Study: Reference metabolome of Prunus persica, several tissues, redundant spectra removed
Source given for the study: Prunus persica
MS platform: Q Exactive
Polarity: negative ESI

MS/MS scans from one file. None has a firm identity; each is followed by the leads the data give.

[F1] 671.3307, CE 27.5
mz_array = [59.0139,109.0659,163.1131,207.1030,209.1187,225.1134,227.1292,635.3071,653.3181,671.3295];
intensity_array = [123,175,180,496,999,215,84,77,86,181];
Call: Ion C33H51O14-, likely [M-H]- of C33H52O14; structure open.
Annotated peaks: 59.0139 C2H3O2-; 109.0659 C7H9O-; 163.1131 C11H15O-; 207.1030 C12H15O3-; 209.1187 C12H17O3-; 225.1134 C12H17O4-; 227.1292 C12H19O4-; 635.3071 C33H47O12- loss of 2 H2O; 653.3181 C33H49O13- loss of H2O; 671.3295 C33H51O14- (precursor)

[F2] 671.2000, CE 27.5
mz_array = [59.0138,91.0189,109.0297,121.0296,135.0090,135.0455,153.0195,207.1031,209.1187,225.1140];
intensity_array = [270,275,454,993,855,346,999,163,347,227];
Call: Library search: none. Formula candidates: C33H35O15- 0.38. Low-mass fragments fit 109.0297 C6H5O2-, 59.0138 C2H3O2-.

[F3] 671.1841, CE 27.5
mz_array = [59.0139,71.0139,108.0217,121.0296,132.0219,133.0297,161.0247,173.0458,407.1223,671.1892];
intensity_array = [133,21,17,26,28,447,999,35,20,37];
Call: Ion C29H35O18-, likely [M-H]- of C29H36O18; structure open. Class: Carboxylic acids and derivatives.
Annotated peaks: 59.0139 C2H3O2-; 133.0297 C8H5O2-; 161.0247 C9H5O3-; 671.1892 C29H35O18- (precursor)
